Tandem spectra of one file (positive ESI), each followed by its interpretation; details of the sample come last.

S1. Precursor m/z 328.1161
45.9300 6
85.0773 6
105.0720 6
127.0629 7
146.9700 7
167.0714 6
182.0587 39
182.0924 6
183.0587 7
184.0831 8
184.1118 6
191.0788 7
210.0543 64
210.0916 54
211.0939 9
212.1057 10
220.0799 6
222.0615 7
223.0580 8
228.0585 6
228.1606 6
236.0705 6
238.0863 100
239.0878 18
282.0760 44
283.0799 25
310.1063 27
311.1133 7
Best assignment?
Likely formula C18H17NO5 ([M+H]+, ion C18H18NO5+). Observed at 3.2 min.
Peaks: 167.0714 = C9H11O3+ (loss of C9H7NO2); 182.0587 = C12H8NO+ (loss of C6H10O4); 184.1118 = C13H14N+ (loss of C5H4O5); 210.0543 = C13H8NO2+ (loss of C5H10O3); 210.0916 = C14H12NO+ (loss of C4H6O4); 212.1057 = C14H14NO+ (loss of C4H4O4); 236.0705 = C15H10NO2+ (loss of C3H8O3); 238.0863 = C15H12NO2+ (loss of C3H6O3); 282.0760 = C16H12NO4+ (loss of C2H6O); 310.1063 = C18H16NO4+ (loss of H2O)

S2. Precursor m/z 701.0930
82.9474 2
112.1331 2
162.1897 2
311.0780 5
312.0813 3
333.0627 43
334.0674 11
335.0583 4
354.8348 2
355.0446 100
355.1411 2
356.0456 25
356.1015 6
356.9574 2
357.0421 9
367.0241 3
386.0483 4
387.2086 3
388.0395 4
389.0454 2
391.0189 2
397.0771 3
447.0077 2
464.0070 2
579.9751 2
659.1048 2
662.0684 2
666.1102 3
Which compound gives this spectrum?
Ranked ion formulas (unconfirmed): C29H26NaO19+ (89% of fragment height). Observed at 4.3 min.

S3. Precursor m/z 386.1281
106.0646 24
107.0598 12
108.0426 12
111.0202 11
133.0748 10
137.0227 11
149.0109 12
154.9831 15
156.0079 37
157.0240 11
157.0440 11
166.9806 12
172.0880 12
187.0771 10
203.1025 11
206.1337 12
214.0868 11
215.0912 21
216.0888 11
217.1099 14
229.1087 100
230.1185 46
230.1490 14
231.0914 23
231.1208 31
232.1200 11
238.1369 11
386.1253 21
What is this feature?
Likely formula C18H19N5O3S ([M+H]+, ion C18H20N5O3S+). Observed at 5.8 min.
Peaks: 106.0646 = C7H8N+; 107.0598 = C6H7N2+; 111.0202 = C4H3N2O2+; 133.0748 = C8H9N2+; 137.0227 = C7H5O3+; 157.0440 = C6H9N2OS+; 172.0880 = C10H10N3+; 214.0868 = C13H12NO2+ (loss of C5H8N4OS); 215.0912 = C11H11N4O+ (loss of C7H9NO2S); 216.0888 = C10H10N5O+ (loss of C8H10O2S); 229.1087 = C12H13N4O+ (loss of C6H7NO2S); 230.1185 = C14H16NO2+ (loss of C4H4N4OS); 231.1208 = C15H19S+ (loss of C3HN5O3); 232.1200 = C11H14N5O+ (loss of C7H6O2S); 386.1253 = C18H20N5O3S+ (precursor)

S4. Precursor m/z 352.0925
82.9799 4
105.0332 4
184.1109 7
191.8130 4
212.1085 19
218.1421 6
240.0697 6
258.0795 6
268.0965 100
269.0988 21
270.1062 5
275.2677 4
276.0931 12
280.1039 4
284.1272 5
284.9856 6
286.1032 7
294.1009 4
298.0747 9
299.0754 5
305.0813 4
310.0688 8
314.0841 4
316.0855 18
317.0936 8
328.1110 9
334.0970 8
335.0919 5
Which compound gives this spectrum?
Ranked ion formulas (unconfirmed): C16H16F2N3O2S+ (66% of fragment height). If right, neutral C16H15F2N3O2S, [M+H]+. If C16H16F2N3O2S+: assigned ions: 310.0688 C15H14F2NO2S+, 286.1032 C15H16N3OS+, 276.0931 C14H12F2N3O+, 268.0965 C14H16F2NS+, 184.1109 C13H14N+, 105.0332 C7H5O+. Observed at 5.9 min.

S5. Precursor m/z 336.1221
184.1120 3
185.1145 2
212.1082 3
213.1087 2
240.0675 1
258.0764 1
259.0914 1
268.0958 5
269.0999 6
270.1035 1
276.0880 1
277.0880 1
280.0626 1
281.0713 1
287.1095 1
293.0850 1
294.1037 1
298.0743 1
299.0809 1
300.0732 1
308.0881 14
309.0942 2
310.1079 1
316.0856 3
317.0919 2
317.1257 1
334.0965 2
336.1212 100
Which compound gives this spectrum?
Likely Coumarin 314, CCOC(=O)c1cc2cc3c4c(c2oc1=O)CCCN4CCC3 (C18H19NO4, [M+Na]+). Observed at 5.9 min.
Candidates for C18H19NO4 [M+Na]+, with the chance of each: Coumarin 314, CCOC(=O)c1cc2cc3c4c(c2oc1=O)CCCN4CCC3: 88%; none of these: 12%
Peaks: 184.1120 = C13H14N+ (loss of C5H5NaO4); 212.1082 = C14H14NO+ (loss of C4H5NaO3); 240.0675 = C14H10NO3+ (loss of C4H9NaO); 258.0764 = C14H12NO4+ (loss of C4H7Na); 277.0880 = C18H13O3+ (loss of H6NNaO); 308.0881 = C16H15NNaO4+ (loss of C2H4); 336.1212 = C18H19NNaO4+ (precursor)

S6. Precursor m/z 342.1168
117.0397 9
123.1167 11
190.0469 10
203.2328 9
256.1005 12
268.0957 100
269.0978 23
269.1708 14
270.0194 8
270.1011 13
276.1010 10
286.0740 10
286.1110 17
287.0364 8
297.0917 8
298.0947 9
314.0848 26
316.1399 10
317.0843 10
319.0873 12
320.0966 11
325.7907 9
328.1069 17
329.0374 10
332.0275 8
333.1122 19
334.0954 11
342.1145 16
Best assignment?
Neutral losses: C2H4 to 314.0848. Low-mass fragments fit 123.1167 C9H15+. Observed at 5.9 min.

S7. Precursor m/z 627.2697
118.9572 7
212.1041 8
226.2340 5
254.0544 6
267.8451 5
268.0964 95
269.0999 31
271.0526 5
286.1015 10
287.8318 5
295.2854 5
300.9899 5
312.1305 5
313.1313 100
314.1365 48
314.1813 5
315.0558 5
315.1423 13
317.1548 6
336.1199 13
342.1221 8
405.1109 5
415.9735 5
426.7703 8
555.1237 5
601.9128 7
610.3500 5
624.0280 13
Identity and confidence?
Ion formula C36H39N2O8+; adduct and structure open. A better scan would help confirm this. Observed at 5.9 min.
Candidates for C18H19NO4 [2M+H]+, with the chance of each: Coumarin 314, CCOC(=O)c1cc2cc3c4c(c2oc1=O)CCCN4CCC3: 30%; CCOC(=O)c1c(C)n(CCO)c2c1cc(O)c1ccccc12: 14%; none of these: 56%
Peaks: 268.0964 = C16H14NO3+; 317.1548 = C22H21O2+

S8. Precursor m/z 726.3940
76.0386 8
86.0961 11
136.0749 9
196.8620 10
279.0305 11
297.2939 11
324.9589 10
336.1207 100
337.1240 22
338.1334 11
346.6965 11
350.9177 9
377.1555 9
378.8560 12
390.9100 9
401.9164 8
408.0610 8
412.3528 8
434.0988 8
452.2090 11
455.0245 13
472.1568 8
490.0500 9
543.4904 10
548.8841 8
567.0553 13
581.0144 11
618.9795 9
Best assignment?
Low-mass fragments fit 86.0961 C5H12N+, 76.0386 C2H6NO2+. Observed at 6.0 min.

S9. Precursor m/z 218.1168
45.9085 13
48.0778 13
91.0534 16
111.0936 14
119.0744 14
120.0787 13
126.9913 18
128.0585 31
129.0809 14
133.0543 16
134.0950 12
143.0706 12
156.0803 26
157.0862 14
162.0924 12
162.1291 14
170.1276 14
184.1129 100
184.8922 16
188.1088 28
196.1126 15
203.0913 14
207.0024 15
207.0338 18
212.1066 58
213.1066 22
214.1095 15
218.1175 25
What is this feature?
Best ion formula, uncertain: C13H16NO2+. A better scan would help confirm this. Some main peaks are unassigned, so the spectrum may be mixed. Observed at 6.0 min.

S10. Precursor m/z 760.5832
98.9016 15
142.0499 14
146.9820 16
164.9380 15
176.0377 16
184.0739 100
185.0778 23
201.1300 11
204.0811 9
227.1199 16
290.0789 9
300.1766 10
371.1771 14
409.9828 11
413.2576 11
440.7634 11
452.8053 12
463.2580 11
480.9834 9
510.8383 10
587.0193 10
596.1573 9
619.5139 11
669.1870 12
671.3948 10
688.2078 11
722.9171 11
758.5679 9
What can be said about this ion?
Probably PC 34:1, C42H82NO8P, as [M+H]+. Observed at 6.6 min.

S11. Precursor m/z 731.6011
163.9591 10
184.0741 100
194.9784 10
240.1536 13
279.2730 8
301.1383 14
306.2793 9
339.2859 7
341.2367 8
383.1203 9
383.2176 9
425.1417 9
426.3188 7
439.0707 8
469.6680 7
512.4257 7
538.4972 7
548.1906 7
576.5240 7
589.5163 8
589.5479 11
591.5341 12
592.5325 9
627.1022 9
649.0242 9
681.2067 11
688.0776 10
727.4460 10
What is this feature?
Best ion formula, uncertain: C41H84N2O6P+. A better scan would help confirm this. Observed at 7.3 min.
Peaks: 184.0741 = C5H15NO4P+; 306.2793 = C20H36NO+; 512.4257 = C30H59NO3P+

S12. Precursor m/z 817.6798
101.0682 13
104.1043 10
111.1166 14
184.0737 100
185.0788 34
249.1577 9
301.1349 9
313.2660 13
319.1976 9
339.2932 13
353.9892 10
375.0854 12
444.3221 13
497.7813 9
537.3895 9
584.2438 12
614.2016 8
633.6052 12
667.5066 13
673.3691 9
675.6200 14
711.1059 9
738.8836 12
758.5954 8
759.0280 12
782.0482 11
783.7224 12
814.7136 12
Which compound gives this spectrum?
Probably PC O-38:2, C46H90NO7P, as [M+NH4]+. Observed at 7.5 min.
Peaks: 111.1166 = C8H15+; 184.0737 = C5H15NO4P+; 444.3221 = C24H47NO4P+; 537.3895 = C28H58O7P+

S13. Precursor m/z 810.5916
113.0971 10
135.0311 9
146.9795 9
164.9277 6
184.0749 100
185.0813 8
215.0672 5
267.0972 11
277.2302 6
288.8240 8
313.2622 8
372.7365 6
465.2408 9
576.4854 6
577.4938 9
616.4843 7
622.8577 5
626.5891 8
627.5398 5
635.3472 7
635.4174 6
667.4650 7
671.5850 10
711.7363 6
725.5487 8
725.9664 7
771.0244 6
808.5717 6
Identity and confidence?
Best ion formula, uncertain: C44H86NNaO8P+. This ion alone may not settle the call. Observed at 7.5 min.
Peaks: 113.0971 = C7H13O+; 185.0813 = C9H13O4+; 577.4938 = C33H70O5P+; 616.4843 = C36H68NNaO3P+ (loss of C8H18O5); 627.5398 = C41H71O4+ (loss of C3H15NNaO4P); 667.4650 = C36H69NaO7P+ (loss of C8H17NO)

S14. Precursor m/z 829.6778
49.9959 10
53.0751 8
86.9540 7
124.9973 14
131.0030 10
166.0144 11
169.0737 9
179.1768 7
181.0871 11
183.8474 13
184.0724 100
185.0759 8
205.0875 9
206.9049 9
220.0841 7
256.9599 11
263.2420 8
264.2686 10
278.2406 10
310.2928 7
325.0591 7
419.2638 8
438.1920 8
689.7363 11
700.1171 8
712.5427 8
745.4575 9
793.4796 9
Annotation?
Best ion formula, uncertain: C47H94N2O7P+. Observed at 7.6 min.
Peaks: 124.9973 = C4HN2O3+; 166.0144 = C7H4NO4+; 169.0737 = C4H14N2O3P+; 181.0871 = C10H13O3+; 184.0724 = C5H15NO4P+; 264.2686 = C18H34N+

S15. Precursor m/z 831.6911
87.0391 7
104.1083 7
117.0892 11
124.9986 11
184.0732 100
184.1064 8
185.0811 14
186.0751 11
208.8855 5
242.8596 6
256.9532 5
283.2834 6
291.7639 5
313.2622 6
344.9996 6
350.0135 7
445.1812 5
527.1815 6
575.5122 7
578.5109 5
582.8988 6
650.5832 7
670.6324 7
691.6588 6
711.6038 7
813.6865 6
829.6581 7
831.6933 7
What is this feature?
Best ion formula, uncertain: C47H96N2O7P+. Observed at 7.9 min.
Peaks: 104.1083 = C5H14NO+; 184.0732 = C5H15NO4P+; 185.0811 = C9H13O4+; 313.2622 = C21H33N2+; 578.5109 = C36H68NO4+; 813.6865 = C47H94N2O6P+ (loss of H2O); 831.6933 = C47H96N2O7P+ (precursor)

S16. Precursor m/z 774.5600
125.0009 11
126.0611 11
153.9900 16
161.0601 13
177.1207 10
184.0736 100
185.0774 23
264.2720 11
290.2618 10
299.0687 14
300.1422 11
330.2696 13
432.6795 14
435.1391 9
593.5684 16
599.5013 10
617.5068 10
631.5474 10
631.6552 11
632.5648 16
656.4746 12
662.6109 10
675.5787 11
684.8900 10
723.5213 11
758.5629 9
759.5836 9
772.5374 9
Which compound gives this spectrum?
Best ion formula, uncertain: C42H81NO9P+. A better scan would help confirm this. Observed at 8.1 min.
Peaks: 125.0009 = C2H6O4P+; 153.9900 = C2H5NO5P+; 161.0601 = C10H9O2+; 184.0736 = C5H15NO4P+; 599.5013 = C39H67O4+ (loss of C3H14NO5P); 617.5068 = C39H70O3P+ (loss of C3H11NO6); 632.5648 = C40H74NO4+ (loss of C2H7O5P)

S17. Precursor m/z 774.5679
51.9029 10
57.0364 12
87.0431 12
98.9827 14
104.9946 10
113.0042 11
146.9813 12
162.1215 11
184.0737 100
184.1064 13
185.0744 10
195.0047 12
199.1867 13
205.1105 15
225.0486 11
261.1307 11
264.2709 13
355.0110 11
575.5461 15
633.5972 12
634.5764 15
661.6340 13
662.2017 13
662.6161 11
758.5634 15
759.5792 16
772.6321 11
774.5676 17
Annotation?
Tentatively the lipid PC 34:1;O2 (C42H82NO10P, [M+H-H2O]+). Observed at 8.2 min.

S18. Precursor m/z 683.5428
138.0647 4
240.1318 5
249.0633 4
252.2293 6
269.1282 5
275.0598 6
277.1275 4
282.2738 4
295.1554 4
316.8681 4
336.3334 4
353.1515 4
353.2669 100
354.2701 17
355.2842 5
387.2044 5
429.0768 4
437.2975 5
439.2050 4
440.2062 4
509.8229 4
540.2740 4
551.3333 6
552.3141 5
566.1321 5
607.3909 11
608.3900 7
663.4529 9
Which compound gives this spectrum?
Ion formula C38H76NaO8+; adduct and structure open. A better scan would help confirm this. Observed at 8.4 min.

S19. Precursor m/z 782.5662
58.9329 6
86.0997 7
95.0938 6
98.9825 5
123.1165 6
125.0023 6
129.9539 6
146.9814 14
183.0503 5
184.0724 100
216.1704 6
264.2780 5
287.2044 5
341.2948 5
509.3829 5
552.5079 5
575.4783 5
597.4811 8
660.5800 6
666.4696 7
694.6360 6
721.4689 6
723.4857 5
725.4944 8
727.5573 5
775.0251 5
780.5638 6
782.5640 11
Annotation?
Probably PC 36:4, C44H80NO8P, as [M+H]+. Observed at 8.6 min.
Peaks: 123.1165 = C9H15+; 184.0724 = C5H15NO4P+; 575.4783 = C33H68O5P+; 597.4811 = C32H70O7P+ (loss of C12H11NO); 666.4696 = C41H65NO4P+ (loss of C3H16O4); 782.5640 = C44H81NO8P+ (precursor)

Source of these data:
Acquired on: maXis
Preparation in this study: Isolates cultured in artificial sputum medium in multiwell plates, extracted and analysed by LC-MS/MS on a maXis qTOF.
Run type: pooled QC
Data set: CF Strains ASM Media
Repository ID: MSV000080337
